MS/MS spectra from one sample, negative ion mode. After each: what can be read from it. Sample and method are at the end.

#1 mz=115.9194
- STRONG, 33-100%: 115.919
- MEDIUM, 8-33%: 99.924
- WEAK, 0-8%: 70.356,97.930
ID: Likely inorganic or metal-containing ion. This scan alone may not settle the call. tR 2.0 min. Energy setting: 21.5.

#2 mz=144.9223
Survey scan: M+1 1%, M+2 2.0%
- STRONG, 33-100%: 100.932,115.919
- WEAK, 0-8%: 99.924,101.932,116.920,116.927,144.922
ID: Likely inorganic or metal-containing ion. tR 2.0 min. Energy setting: 21.5.

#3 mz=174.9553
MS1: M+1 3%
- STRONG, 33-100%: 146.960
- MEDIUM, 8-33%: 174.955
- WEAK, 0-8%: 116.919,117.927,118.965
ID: Likely inorganic or metal-containing ion. tR 2.0 min. Energy setting: 21.5.

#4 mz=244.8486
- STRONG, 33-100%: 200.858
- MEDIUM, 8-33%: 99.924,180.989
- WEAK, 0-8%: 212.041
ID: Likely inorganic or metal-containing ion. This scan alone may not settle the call. tR 2.0 min. Energy setting: 21.5.

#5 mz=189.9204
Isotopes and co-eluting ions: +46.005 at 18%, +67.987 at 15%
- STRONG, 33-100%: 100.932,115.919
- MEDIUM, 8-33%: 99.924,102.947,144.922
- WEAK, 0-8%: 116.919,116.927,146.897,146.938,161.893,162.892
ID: Likely inorganic or metal-containing ion. tR 2.0 min. Energy setting: 21.5.

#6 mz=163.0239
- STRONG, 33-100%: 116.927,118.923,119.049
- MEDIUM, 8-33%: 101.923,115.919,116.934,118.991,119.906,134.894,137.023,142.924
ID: Likely inorganic or metal-containing ion. The spectrum may be mixed. tR 2.1 min. Energy setting: 21.5.

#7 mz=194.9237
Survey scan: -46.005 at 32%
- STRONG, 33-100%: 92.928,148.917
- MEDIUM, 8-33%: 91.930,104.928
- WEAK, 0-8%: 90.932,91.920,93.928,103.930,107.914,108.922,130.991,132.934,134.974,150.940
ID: Likely inorganic or metal-containing ion. tR 2.1 min. Energy setting: 21.5.

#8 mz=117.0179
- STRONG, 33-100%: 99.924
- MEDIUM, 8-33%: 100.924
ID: Likely inorganic or metal-containing ion. This scan alone may not settle the call. The spectrum may be mixed. tR 2.1 min. Energy setting: 21.5.

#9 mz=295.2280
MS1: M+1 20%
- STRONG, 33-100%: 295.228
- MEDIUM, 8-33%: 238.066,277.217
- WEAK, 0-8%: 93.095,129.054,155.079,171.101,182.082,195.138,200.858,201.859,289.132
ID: Ion formula C18H31O3-; adduct and structure open. tR 2.1 min. Energy setting: 21.5.

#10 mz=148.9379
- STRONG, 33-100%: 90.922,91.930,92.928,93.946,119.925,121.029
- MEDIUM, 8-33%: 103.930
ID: Likely inorganic or metal-containing ion. The spectrum may be mixed. tR 2.1 min. Energy setting: 21.5.

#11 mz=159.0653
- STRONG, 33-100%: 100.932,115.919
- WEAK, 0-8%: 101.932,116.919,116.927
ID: Likely inorganic or metal-containing ion. The spectrum may be mixed. tR 2.1 min. Energy setting: 21.5.

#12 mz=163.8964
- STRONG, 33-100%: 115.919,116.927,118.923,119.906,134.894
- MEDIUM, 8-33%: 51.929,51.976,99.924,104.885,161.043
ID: Likely inorganic or metal-containing ion. tR 2.1 min. Energy setting: 21.5.

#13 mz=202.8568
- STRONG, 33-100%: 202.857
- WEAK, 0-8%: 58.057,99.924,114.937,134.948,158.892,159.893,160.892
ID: Likely inorganic or metal-containing ion. tR 2.1 min. Energy setting: 21.5.

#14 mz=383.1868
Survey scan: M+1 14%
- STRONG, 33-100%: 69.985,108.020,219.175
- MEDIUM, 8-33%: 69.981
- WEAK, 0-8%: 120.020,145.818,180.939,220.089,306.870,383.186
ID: Ion formula probably C23H27O5-. tR 2.2 min. Energy setting: 21.5.
Assigned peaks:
  219.175 = C15H23O- loss of C8H4O4
  383.186 = precursor

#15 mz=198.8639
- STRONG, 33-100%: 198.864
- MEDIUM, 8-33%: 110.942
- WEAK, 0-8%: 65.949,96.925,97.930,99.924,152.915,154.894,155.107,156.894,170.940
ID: Likely inorganic or metal-containing ion. The spectrum may be mixed. tR 2.2 min. Energy setting: 21.5.

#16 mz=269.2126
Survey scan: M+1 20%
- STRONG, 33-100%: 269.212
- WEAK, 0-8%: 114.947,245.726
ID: Ion formula probably C16H29O3-. This scan alone may not settle the call. tR 2.2 min. Energy setting: 21.5.

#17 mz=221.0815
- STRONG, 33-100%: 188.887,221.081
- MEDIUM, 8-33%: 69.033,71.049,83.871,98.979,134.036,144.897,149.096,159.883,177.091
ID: Tentatively Monobutyl phthalate, CCCCOC(=O)c1ccccc1C(=O)O (C12H14O4, [M-H]-). tR 2.2 min. Energy setting: 21.5.

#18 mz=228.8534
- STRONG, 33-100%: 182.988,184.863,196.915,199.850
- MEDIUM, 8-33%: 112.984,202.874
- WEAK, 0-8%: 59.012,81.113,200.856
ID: Likely inorganic or metal-containing ion. The spectrum may be mixed. tR 2.2 min. Energy setting: 21.5.

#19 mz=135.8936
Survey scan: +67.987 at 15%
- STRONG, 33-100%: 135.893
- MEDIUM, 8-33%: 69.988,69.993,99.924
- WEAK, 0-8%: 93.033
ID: Likely inorganic or metal-containing ion. This scan alone may not settle the call. tR 2.2 min. Energy setting: 21.5.

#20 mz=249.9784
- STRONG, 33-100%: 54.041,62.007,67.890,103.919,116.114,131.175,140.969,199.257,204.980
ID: Likely inorganic or metal-containing ion. This scan alone may not settle the call. The spectrum may be mixed. tR 2.2 min. Energy setting: 21.5.

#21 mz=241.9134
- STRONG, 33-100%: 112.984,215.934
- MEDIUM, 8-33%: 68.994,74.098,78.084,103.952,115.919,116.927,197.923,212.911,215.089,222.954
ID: Likely inorganic or metal-containing ion. tR 2.2 min. Energy setting: 21.5.

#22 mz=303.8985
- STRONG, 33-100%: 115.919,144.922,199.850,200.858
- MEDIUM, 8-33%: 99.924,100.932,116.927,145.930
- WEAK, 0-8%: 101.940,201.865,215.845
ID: Likely inorganic or metal-containing ion. tR 2.2 min. Energy setting: 21.5.

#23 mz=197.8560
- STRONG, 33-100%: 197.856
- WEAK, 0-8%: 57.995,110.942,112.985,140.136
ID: Likely inorganic or metal-containing ion. This scan alone may not settle the call. tR 2.2 min. Energy setting: 21.5.

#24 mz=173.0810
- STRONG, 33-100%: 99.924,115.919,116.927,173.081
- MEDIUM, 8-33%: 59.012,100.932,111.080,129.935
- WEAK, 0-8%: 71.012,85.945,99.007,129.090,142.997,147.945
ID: Likely inorganic or metal-containing ion. tR 2.3 min. Energy setting: 21.5.

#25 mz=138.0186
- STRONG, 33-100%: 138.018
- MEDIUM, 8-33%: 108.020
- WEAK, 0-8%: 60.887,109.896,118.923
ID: Likely inorganic or metal-containing ion. tR 2.3 min. Energy setting: 21.5.

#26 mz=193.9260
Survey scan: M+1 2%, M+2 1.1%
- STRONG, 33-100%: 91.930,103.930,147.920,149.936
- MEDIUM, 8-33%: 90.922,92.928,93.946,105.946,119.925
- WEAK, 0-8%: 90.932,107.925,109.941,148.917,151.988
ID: Likely inorganic or metal-containing ion. tR 2.3 min. Energy setting: 21.5.

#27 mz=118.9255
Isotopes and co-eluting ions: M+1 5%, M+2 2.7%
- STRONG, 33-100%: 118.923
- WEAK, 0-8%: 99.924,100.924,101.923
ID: Likely inorganic or metal-containing ion. tR 2.3 min. Energy setting: 21.5.

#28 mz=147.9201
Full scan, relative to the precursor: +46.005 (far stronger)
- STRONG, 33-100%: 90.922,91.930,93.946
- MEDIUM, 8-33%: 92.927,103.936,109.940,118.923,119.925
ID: Likely inorganic or metal-containing ion. tR 2.3 min. Energy setting: 21.5.

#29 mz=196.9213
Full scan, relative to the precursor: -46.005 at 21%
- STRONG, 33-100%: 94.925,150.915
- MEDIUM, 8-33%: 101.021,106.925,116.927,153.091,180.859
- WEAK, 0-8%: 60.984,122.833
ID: Likely inorganic or metal-containing ion. This scan alone may not settle the call. tR 2.3 min. Energy setting: 21.5.

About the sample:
Sample origin: Solanum lycopersicum
Instrument: Thermo Q Exactive Plus Orbitrap
Strain: Moneymaker
Material: roots
Treatment: hypoxia (48 h waterlogging)
Method: C30 reversed phase, negative mode
Extract: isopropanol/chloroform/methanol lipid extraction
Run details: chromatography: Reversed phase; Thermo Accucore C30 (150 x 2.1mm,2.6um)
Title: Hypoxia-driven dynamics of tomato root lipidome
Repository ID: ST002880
